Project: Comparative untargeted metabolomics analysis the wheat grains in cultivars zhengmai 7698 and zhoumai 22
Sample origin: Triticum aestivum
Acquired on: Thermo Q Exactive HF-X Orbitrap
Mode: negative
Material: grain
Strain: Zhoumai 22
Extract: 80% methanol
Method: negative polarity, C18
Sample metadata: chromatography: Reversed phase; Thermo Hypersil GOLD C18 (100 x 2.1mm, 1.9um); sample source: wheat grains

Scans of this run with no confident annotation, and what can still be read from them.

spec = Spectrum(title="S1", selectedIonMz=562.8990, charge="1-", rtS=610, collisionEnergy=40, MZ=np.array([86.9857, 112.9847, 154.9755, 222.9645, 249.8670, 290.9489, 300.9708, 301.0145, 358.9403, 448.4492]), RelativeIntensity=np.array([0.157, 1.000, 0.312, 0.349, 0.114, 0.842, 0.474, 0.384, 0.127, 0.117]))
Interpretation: Likely inorganic or metal-containing ion. Estimated probability 0.80.

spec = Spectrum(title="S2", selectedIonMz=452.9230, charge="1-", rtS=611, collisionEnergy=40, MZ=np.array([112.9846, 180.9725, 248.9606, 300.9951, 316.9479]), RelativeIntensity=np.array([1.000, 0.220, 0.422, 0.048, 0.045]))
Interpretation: Likely inorganic or metal-containing ion. Estimated probability 0.80.

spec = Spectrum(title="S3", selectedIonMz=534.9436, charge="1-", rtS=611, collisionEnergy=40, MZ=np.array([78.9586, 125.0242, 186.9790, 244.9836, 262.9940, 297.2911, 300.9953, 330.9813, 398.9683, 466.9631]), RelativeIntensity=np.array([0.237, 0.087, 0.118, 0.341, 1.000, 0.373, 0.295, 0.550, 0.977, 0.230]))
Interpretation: Likely inorganic or metal-containing ion. Estimated probability 0.80. The spectrum may be mixed.

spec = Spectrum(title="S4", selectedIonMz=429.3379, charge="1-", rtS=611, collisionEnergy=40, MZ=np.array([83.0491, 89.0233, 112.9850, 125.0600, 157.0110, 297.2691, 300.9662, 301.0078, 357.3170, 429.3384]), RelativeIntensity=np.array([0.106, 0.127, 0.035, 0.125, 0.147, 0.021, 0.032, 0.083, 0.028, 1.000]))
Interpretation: Formula: undetermined. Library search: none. The spectrum may be mixed.

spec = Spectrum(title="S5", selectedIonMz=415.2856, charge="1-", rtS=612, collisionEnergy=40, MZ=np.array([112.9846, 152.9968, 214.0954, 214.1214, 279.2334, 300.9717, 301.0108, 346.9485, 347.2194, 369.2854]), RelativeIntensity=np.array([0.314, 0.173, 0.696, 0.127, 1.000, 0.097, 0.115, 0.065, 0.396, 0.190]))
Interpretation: Composition C26H39O4-; not identified further. Another ion of the same compound would help confirm this. The spectrum may be mixed.

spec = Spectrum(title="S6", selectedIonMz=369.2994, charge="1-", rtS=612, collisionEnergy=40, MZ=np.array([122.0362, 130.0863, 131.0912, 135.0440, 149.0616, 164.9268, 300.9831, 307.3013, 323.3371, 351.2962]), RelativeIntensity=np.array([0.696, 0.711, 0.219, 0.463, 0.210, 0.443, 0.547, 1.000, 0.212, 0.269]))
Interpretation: Tentative composition C22H41O4-. The spectrum may be mixed.

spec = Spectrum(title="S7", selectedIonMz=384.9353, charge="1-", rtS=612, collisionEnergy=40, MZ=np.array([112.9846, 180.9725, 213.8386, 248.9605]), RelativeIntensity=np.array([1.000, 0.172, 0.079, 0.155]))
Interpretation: Likely salt cluster ion: C6O6F9Na2-. Estimated probability 0.96.

spec = Spectrum(title="S8", selectedIonMz=433.2364, charge="1-", rtS=612, collisionEnergy=40, MZ=np.array([78.9579, 152.9951, 160.9764, 229.9670, 245.2243, 300.9996, 433.2395]), RelativeIntensity=np.array([0.396, 1.000, 0.115, 0.064, 0.066, 0.173, 0.271]), assignment=["O3P-", "C3H6O5P-", "", "", "", "", ""])
Interpretation: Probably LPA 18:2, C21H39O7P, as [M-H]-. Estimated probability 0.85.

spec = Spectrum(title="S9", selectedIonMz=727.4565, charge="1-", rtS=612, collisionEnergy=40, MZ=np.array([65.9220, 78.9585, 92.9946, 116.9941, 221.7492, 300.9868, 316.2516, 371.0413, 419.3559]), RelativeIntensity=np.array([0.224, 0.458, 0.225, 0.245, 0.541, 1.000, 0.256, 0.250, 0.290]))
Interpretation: Tentative composition C39H68O10P-. A better scan would help confirm this. Much of the strong signal is not assigned to this ion. The spectrum may be mixed.

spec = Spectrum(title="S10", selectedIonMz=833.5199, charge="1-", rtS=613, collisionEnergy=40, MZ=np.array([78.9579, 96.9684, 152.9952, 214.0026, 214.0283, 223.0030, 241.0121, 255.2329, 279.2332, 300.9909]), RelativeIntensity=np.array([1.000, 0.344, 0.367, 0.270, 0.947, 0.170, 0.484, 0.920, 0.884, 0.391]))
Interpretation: C43H78O13P-; most likely C43H79O13P as [M-H]-. No structure assigned.

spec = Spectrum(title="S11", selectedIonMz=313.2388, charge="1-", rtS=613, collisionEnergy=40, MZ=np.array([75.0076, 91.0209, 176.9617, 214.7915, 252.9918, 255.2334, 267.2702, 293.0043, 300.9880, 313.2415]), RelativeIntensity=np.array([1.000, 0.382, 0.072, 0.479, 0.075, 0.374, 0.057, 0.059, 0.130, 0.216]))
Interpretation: Composition C18H33O4-; not identified further.

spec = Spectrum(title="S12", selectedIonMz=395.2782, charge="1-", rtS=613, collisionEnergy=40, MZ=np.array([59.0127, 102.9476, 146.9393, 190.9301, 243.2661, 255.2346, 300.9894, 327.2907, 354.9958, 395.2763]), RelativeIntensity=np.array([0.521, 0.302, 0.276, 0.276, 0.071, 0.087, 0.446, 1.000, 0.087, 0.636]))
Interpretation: Tentative composition C21H40NaO5-. Another ion of the same compound would help confirm this.

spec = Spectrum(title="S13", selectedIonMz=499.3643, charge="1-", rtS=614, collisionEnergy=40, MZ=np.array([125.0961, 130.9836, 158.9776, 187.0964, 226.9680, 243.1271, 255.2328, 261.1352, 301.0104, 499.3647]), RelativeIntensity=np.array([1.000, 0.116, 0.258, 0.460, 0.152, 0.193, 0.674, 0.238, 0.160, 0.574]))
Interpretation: Formula: undetermined. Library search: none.

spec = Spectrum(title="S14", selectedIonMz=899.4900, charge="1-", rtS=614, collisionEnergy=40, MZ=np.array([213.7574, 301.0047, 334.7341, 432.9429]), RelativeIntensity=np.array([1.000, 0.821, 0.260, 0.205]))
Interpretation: Tentative composition C44H77NaO15P-. Another ion of the same compound would help confirm this. Much of the strong signal is not assigned to this ion.

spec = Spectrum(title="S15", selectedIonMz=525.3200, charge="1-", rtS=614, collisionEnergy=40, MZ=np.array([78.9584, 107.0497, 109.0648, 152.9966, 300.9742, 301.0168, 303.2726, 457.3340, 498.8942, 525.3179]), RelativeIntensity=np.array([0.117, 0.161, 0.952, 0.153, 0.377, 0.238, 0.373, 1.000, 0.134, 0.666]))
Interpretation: Tentative composition C30H46NaO6-. Another ion of the same compound would help confirm this.
